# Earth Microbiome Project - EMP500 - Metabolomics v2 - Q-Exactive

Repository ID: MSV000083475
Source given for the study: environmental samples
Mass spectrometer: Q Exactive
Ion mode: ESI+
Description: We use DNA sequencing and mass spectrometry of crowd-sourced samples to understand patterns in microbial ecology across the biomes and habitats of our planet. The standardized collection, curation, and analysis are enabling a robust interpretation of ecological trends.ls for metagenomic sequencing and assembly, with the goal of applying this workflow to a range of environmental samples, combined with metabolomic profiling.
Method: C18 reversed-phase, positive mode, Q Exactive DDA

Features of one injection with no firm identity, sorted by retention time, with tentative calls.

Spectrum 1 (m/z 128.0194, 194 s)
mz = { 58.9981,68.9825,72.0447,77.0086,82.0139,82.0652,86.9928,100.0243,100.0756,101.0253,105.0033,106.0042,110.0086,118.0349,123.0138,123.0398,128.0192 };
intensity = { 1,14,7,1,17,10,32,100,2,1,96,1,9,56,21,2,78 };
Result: Likely magnesium adduct ion: MgC3H6NO3+. (p = 0.73)

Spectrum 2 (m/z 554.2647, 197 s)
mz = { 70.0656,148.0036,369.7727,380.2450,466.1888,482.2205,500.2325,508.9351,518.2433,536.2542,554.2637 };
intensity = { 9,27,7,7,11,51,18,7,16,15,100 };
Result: Losses from the precursor: H2O to 536.2542, 2 H2O to 518.2433, 3 H2O to 500.2325. Fragments with one fitting formula: 70.0656 C4H8N+.

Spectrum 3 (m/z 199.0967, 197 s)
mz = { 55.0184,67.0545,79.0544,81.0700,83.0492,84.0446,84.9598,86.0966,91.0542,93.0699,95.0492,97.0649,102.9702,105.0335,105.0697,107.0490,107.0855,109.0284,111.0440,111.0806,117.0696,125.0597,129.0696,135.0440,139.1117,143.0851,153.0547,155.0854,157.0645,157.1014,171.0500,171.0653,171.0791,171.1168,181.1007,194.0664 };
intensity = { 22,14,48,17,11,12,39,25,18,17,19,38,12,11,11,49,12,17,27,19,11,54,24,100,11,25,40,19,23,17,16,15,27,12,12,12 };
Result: Losses from the precursor: C2H4 to 171.0653, C2H6O to 153.0547, C5H8O4 to 67.0545. Fragments with one fitting formula: 171.0653 C8H11O4+, 153.0547 C8H9O3+, 139.1117 C9H15O+, 125.0597 C7H9O2+, 111.0806 C7H11O+, 111.0440 C6H7O2+, 109.0284 C6H5O2+, 107.0855 C8H11+, 107.0490 C7H7O+, 105.0697 C8H9+, 97.0649 C6H9O+, 95.0492 C6H7O+, 93.0699 C7H9+, 91.0542 C7H7+, 83.0492 C5H7O+, 81.0700 C6H9+, 79.0544 C6H7+, 67.0545 C5H7+, 55.0184 C3H3O+.

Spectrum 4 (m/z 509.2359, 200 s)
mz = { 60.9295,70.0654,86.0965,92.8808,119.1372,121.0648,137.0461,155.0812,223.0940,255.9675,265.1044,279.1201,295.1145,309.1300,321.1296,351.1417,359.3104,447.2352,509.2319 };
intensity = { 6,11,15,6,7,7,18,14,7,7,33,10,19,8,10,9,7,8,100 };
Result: Fragments with one fitting formula: 155.0812 C7H11N2O2+, 137.0461 C5H5N4O+, 121.0648 C8H9O+, 86.0965 C5H12N+, 70.0654 C4H8N+.

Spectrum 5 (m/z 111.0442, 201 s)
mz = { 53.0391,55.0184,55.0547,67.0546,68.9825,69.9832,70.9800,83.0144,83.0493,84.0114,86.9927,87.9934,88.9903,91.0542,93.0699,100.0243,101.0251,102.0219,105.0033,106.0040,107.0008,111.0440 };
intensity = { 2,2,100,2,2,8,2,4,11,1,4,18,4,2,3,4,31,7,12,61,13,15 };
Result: The ion is C6H7O2+. Much of the strong signal is not assigned to this ion.

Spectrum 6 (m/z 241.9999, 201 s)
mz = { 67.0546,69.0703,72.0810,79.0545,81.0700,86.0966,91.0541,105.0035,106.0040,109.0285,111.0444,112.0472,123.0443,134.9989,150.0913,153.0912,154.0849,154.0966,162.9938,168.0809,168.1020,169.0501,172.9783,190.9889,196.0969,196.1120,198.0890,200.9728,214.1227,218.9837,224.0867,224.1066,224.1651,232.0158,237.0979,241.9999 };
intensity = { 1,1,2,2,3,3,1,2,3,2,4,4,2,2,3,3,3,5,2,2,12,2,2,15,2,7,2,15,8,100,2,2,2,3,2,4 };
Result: Reads as inorganic or metal-containing ion. (p = 0.80)

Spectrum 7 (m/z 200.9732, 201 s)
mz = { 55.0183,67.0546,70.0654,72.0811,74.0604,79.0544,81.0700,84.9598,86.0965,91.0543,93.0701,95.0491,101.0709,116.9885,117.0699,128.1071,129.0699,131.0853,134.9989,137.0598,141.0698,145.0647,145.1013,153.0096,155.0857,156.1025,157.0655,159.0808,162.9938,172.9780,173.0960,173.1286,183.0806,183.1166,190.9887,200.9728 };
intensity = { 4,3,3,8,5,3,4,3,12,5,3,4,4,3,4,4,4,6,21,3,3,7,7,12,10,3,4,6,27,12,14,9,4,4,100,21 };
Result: Likely calcium adduct ion: CaC8H3NO3+. A better scan would help confirm this. (p = 0.91)

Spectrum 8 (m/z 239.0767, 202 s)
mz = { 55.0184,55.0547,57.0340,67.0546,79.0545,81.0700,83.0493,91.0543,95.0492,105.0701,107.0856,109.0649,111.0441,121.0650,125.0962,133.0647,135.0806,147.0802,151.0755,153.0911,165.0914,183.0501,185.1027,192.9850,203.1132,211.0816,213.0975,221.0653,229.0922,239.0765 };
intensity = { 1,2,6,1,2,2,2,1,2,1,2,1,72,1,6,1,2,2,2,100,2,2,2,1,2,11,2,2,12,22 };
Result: Losses from the precursor: CO to 211.0816. Fragments with one fitting formula: 57.0340 C3H5O+. Formula candidates: C9H19O3S2+ (score 0.15, explains 73%).

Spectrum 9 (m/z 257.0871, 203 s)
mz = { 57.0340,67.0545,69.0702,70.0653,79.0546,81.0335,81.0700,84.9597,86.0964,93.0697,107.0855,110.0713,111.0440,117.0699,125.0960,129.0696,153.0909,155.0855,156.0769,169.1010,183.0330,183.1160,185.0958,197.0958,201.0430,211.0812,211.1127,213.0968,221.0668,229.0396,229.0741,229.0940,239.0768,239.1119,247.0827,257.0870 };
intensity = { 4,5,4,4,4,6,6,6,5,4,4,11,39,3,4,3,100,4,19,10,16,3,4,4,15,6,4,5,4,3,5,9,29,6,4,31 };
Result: Losses from the precursor: H2O to 239.0768. Fragments with one fitting formula: 156.0769 C6H10N3O2+, 110.0713 C5H8N3+.

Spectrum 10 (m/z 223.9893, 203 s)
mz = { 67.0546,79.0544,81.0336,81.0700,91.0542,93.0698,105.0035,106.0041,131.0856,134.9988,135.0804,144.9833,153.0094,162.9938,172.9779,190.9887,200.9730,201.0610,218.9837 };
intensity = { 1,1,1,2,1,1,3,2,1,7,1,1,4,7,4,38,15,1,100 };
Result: Reads as metal adduct ion. (p = 0.58)

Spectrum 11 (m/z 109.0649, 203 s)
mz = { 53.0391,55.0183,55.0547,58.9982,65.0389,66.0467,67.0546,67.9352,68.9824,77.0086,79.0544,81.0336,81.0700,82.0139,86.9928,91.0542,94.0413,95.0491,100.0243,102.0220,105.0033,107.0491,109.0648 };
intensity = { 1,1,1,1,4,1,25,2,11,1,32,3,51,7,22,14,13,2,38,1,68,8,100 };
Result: C7H9O+; most likely C7H8O as [M+H]+. No structure assigned.

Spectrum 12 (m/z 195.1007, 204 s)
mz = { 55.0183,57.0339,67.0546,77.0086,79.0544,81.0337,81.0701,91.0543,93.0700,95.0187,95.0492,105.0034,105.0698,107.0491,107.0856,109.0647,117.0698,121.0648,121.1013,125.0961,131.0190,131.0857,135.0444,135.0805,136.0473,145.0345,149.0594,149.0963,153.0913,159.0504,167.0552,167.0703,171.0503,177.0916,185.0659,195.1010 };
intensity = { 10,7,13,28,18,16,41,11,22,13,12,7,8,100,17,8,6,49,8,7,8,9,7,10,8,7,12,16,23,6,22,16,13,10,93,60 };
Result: Losses from the precursor: C2H4 to 167.0703, CH2O2 to 149.0963, C2H6O to 149.0594, C2H4O2 to 135.0805. Fragments with one fitting formula: 153.0913 C9H13O2+, 149.0963 C10H13O+, 135.0805 C9H11O+, 125.0961 C8H13O+, 121.1013 C9H13+, 121.0648 C8H9O+, 117.0698 C9H9+, 109.0647 C7H9O+, 107.0856 C8H11+, 107.0491 C7H7O+, 105.0698 C8H9+, 95.0492 C6H7O+, 93.0700 C7H9+, 91.0543 C7H7+, 81.0701 C6H9+, 81.0337 C5H5O+, 79.0544 C6H7+, 67.0546 C5H7+, 57.0339 C3H5O+, 55.0183 C3H3O+.

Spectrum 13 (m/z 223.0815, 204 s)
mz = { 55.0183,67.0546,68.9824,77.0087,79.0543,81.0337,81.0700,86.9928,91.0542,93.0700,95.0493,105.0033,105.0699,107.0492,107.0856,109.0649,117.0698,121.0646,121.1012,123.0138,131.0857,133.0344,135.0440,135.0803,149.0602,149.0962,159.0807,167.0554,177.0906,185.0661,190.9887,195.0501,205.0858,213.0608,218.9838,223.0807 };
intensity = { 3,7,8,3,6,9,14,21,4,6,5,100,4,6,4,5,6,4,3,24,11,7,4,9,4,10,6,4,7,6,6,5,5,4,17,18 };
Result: Not annotated.

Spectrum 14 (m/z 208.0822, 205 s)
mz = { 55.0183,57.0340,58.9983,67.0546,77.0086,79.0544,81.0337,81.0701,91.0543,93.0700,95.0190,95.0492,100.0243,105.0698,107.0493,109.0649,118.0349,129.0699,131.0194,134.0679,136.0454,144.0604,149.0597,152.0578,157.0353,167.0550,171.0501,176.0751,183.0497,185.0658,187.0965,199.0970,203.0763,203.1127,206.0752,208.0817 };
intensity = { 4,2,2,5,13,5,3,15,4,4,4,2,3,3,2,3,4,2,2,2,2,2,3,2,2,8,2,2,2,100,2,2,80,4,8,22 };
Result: No annotation.

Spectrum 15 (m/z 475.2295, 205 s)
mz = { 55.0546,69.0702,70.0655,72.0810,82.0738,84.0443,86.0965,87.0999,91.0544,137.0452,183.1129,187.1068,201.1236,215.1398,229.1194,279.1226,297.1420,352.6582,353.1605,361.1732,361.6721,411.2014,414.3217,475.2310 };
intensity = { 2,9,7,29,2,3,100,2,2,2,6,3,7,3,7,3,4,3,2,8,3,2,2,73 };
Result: Fragments with one fitting formula: 86.0965 C5H12N+, 72.0810 C4H10N+, 70.0655 C4H8N+, 69.0702 C5H9+.

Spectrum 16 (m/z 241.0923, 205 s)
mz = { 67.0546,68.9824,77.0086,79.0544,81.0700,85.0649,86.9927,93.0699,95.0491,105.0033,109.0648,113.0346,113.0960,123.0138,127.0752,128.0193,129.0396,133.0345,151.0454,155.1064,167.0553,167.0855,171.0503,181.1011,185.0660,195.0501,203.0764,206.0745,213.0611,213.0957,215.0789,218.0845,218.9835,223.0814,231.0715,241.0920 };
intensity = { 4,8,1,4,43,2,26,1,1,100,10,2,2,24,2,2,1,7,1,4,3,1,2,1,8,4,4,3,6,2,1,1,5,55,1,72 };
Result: Losses from the precursor: H2O to 223.0814.
